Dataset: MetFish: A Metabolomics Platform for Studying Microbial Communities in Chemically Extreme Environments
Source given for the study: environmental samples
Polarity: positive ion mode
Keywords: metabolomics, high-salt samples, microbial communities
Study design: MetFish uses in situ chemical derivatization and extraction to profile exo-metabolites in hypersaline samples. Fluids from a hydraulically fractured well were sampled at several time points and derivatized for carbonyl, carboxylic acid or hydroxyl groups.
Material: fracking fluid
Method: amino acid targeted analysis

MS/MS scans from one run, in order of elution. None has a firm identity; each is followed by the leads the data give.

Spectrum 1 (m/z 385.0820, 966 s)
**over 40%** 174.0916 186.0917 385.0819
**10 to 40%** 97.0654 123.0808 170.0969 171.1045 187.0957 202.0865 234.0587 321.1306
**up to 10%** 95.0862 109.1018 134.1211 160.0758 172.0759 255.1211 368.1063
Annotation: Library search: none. Formula candidates: C14H17N4O7S+ (72% of fragment height); C17H16F3N2O3S+ (79% of fragment height). By mass alone: 123.0808 C8H11O+, 109.1018 C8H13+, 97.0654 C6H9O+, 95.0862 C7H11+.

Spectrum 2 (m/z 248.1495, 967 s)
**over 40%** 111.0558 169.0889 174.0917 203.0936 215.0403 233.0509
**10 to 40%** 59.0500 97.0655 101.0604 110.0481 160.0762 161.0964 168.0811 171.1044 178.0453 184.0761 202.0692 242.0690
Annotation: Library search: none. No confident formula. By mass alone: 111.0558 C5H7N2O+, 101.0604 C5H9O2+, 97.0655 C6H9O+, 59.0500 C3H7O+.

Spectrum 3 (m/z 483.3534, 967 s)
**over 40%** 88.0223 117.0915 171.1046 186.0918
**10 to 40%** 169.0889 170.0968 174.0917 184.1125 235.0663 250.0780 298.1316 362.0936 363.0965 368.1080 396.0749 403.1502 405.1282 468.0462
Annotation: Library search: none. No confident formula. By mass alone: 117.0915 C6H13O2+.

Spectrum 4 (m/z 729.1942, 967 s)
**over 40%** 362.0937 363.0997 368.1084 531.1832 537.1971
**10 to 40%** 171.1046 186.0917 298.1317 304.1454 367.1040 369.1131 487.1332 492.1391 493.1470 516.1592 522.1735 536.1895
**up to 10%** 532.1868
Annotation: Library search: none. No confident formula.

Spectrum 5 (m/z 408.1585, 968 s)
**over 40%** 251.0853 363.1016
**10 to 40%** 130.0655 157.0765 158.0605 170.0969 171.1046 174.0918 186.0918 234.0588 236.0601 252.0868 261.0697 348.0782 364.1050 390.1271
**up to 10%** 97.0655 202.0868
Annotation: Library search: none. Formula candidates: C19H26N3O5S+ (92% of fragment height). Mass differences fit C2H7N to 363.1016. By mass alone: 157.0765 C10H9N2+, 130.0655 C9H8N+, 97.0655 C6H9O+. Often a marker: 130.0655 (indole methylene); isomers are possible.

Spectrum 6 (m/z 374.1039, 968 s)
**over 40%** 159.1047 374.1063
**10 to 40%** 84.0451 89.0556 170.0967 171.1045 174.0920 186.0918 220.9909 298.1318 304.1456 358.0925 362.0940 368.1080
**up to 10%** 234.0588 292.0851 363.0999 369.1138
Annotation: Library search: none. No confident formula. By mass alone: 84.0451 C4H6NO+.

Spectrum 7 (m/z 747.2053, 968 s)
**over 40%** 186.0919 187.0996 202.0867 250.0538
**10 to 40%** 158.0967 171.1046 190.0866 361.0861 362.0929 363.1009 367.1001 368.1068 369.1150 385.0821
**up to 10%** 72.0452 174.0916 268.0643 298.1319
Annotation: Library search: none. Formula candidates: C25H39N4O22+ (100% of fragment height). By mass alone: 158.0967 C11H12N+, 72.0452 C3H6NO+.

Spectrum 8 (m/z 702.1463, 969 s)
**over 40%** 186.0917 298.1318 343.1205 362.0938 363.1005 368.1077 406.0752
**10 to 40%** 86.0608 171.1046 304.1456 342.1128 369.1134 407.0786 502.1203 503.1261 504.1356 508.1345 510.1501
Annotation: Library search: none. No confident formula. By mass alone: 86.0608 C4H8NO+.

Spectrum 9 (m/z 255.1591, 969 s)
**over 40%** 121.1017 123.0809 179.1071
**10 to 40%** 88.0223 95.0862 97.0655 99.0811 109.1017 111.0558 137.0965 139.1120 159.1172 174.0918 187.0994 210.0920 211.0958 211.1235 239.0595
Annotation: Ion formula probably C14H23O4+. Confidence 0.79.
Annotated peaks: 95.0862 = C7H11+; 97.0655 = C6H9O+; 99.0811 = C6H11O+; 109.1017 = C8H13+; 121.1017 = C9H13+; 123.0809 = C8H11O+; 137.0965 = C9H13O+; 139.1120 = C9H15O+; 159.1172 = C12H15+; 179.1071 = C11H15O2+

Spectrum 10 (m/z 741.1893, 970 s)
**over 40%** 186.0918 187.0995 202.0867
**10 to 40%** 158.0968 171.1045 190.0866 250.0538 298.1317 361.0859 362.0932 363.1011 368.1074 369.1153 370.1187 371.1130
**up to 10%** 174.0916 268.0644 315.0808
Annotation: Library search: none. Formula candidates: C33H33N4O16+ (100% of fragment height). By mass alone: 158.0968 C11H12N+.

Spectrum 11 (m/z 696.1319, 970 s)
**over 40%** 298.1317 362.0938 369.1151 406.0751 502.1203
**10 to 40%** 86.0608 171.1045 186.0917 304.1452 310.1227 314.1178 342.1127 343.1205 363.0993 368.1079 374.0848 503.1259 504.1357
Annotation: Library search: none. No confident formula. By mass alone: 86.0608 C4H8NO+.

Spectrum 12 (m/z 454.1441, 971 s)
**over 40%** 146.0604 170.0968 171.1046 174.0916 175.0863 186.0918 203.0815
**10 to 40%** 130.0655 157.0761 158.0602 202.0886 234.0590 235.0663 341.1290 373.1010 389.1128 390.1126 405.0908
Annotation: C23H24N3O5S+; most likely C23H23N3O5S as [M+H]+. No structure assigned. Confidence 0.86.
Possible structures for C23H23N3O5S [M+H]+ (probability): CN(C)c1cccc2c(S(=O)(=O)NC(Cc3c[nH]c4ccc(O)cc34)C(=O)O)cccc12 (in silico) (0.11); none of these (0.89)
Annotated peaks: 130.0655 = C9H8N+; 146.0604 = C9H8NO+; 157.0761 = C10H9N2+; 158.0602 = C10H8NO+; 186.0918 = C12H12NO+; 234.0590 = C12H12NO2S+; 341.1290 = C22H17N2O2+; 373.1010 = C22H17N2O2S+; 390.1126 = C18H20N3O5S+; 405.0908 = C22H17N2O4S+

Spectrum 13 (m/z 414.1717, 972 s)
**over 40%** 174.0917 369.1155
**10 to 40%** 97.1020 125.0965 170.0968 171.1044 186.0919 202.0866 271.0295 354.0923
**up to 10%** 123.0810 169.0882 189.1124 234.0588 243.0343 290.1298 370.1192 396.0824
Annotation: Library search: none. Formula candidates: C23H25FNO5+ (87% of fragment height). Mass differences fit C2H7N to 369.1155. By mass alone: 125.0965 C8H13O+, 123.0810 C8H11O+, 97.1020 C7H13+.

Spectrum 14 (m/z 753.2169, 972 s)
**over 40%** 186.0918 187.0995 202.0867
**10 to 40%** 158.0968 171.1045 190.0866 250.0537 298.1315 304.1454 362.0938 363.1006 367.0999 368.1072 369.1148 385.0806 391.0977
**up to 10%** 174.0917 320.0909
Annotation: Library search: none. No confident formula. By mass alone: 158.0968 C11H12N+.

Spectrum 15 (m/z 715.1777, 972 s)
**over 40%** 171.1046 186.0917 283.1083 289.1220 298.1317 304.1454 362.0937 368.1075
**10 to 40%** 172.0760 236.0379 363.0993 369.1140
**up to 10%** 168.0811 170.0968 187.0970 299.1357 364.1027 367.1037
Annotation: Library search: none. No confident formula.

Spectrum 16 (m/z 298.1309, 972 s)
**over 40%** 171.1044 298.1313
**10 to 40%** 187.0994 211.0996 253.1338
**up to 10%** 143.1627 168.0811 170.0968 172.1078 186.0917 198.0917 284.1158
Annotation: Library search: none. No confident formula.

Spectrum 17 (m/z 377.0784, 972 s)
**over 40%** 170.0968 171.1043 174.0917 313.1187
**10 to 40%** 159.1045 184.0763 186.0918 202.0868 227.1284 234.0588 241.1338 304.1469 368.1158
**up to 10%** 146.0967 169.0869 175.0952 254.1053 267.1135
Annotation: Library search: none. No confident formula. By mass alone: 146.0967 C10H12N+.

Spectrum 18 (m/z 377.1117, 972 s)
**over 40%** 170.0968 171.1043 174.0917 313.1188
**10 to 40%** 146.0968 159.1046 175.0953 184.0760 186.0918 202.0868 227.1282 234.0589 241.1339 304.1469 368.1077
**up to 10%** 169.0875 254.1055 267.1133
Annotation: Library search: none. No confident formula. By mass alone: 169.0875 C9H13O3+, 146.0968 C10H12N+.

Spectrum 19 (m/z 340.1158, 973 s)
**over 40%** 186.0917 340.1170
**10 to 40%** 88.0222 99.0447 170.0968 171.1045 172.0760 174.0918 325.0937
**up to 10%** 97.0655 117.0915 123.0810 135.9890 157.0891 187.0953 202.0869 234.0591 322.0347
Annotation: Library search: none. Formula candidates: C15H22N3O2S2+ (89% of fragment height). By mass alone: 123.0810 C8H11O+, 117.0915 C6H13O2+, 99.0447 C5H7O2+, 97.0655 C6H9O+.

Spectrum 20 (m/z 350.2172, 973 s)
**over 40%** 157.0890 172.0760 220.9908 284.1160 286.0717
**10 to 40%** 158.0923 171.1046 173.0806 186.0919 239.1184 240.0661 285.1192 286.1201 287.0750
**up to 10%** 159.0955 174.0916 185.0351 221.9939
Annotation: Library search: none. No confident formula.

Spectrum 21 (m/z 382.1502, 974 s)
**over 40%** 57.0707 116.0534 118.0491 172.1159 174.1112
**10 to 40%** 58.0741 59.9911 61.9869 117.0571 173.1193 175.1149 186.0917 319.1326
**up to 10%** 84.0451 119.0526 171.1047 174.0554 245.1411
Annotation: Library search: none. No confident formula. By mass alone: 84.0451 C4H6NO+, 57.0707 C4H9+.

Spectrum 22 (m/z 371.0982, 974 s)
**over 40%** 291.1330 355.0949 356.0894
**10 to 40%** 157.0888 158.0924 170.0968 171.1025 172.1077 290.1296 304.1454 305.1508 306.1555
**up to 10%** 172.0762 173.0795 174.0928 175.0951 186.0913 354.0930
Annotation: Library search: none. No confident formula. Mass differences fit HPO3 to 291.1330.

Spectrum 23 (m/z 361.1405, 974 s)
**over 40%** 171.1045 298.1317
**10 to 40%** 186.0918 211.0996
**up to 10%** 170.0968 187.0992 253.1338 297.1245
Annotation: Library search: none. Formula candidates: C18H21N2O6+ (95% of fragment height). The first would be C18H20N2O6 as [M+H]+. Assuming C18H21N2O6+: fragments: 297.1245 C17H17N2O3+, 253.1338 C16H17N2O+, 186.0918 C12H12NO+.

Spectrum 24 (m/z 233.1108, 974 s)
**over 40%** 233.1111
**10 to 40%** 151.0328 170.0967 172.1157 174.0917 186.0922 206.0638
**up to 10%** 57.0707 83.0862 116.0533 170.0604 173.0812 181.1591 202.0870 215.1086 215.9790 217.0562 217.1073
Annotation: Ion formula probably C13H17N2S+.

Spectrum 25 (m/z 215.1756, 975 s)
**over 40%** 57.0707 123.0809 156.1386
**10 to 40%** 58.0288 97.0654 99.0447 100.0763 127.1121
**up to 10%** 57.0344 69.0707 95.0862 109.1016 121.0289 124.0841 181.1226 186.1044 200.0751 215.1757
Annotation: Ion formula probably C11H23N2O2+. Confidence 0.57.
Annotated peaks: 57.0344 = C3H5O+; 57.0707 = C4H9+; 58.0288 = C2H4NO+; 69.0707 = C5H9+; 95.0862 = C7H11+; 97.0654 = C6H9O+; 99.0447 = C5H7O2+; 100.0763 = C5H10NO+; 109.1016 = C8H13+; 123.0809 = C8H11O+; 127.1121 = C8H15O+; 156.1386 = C9H18NO+; 215.1757 = precursor
